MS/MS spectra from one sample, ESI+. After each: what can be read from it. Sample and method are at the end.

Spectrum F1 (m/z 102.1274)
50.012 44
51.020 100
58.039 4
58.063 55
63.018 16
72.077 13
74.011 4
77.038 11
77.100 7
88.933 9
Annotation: The ion is C6H16N+. A better scan would help confirm this. Much of the strong signal is not assigned to this ion. Elutes at 3.7 min.

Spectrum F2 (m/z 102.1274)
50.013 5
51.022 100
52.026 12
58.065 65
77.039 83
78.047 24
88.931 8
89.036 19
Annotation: Ion formula probably C6H16N+. A better scan would help confirm this. Elutes at 3.8 min.

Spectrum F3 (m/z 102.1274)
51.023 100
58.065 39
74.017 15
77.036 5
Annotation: Ion C6H16N+, likely [M+H]+ of C6H15N; structure open. Elutes at 3.8 min.

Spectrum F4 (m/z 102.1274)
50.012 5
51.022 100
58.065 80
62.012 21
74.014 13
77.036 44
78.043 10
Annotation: The ion is C6H16N+. A better scan would help confirm this. Elutes at 3.8 min.

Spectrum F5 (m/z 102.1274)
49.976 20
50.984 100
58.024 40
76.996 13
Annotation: Ion formula probably C6H16N+. Much of the strong signal is not assigned to this ion. Elutes at 3.7 min.

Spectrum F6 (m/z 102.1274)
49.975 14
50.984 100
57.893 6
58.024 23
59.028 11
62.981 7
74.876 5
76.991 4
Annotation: Ion formula probably C6H16N+. Much of the strong signal is not assigned to this ion. Elutes at 3.8 min.

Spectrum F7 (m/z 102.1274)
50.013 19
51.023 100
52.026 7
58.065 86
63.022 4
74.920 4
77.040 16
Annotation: Ion C6H16N+, likely [M+H]+ of C6H15N; structure open. Elutes at 3.7 min.

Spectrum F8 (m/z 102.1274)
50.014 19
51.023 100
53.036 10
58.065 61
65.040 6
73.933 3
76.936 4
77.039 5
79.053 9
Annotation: Ion C6H16N+, likely [M+H]+ of C6H15N; structure open. Elutes at 3.8 min.

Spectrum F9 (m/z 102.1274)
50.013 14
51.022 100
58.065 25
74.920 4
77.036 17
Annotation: Ion C6H16N+, likely [M+H]+ of C6H15N; structure open. Elutes at 3.7 min.

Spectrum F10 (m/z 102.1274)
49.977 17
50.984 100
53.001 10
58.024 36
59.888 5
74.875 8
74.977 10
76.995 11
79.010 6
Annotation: Ion formula probably C6H16N+. Much of the strong signal is not assigned to this ion. Elutes at 3.7 min.

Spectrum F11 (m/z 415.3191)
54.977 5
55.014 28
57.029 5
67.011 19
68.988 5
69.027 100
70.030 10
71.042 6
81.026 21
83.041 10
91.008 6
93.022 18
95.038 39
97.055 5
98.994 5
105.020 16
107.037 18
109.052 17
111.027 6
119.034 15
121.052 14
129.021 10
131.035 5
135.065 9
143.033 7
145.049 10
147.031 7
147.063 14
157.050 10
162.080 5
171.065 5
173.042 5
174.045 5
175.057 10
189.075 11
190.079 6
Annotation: The ion is C27H43O3+. A better scan would help confirm this. Much of the strong signal is not assigned to this ion. Elutes at 3.7 min.

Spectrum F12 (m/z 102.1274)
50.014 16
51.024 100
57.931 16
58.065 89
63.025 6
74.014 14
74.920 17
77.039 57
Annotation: Ion C6H16N+, likely [M+H]+ of C6H15N; structure open. Elutes at 3.7 min.

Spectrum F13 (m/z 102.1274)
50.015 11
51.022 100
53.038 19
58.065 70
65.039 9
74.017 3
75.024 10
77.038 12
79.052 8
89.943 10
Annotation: Ion C6H16N+, likely [M+H]+ of C6H15N; structure open. Elutes at 3.7 min.

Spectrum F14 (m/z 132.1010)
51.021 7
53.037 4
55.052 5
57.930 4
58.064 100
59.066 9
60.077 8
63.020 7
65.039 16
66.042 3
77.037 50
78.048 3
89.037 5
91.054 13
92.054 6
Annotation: The ion is C6H14NO2+. A better scan would help confirm this. Confidence 0.98. Elutes at 3.8 min.
Chance of each structure: 0.04 (3-hydroxy-2-oxopropyl)-trimethylazanium, C[N+](C)(C)CC(=O)CO as [M]+; 0.04 Alanine betaine, CC(C(=O)[O-])[N+](C)(C)C as [M]+; 0.03 (2-methoxy-2-oxoethyl)-trimethylazanium, COC(=O)C[N+](C)(C)C as [M]+; 0.89 not listed
Peaks: m/z 53.037 C4H5+ loss of C2H9NO2; m/z 58.064 C3H8N+ loss of C3H6O2; m/z 65.039 C5H5+ loss of CH9NO2

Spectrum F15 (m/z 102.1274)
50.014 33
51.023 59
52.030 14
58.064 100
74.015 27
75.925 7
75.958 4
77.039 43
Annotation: Ion C6H16N+, likely [M+H]+ of C6H15N; structure open. Elutes at 3.8 min.

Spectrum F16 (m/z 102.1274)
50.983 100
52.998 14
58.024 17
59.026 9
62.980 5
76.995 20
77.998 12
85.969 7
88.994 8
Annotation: Ion formula probably C6H16N+. Much of the strong signal is not assigned to this ion. Elutes at 3.7 min.

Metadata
Species named by the depositors: Marine sponges, algae and tunicates
Preparation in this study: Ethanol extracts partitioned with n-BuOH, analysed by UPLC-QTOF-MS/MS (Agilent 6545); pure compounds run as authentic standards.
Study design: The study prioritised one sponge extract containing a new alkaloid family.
Material: marine sponge n-BuOH extract
Method: UPLC-QTOF MS/MS, Agilent 6545
Extract: n-BuOH partition of EtOH extract
Data set: Marine Specimens Lab
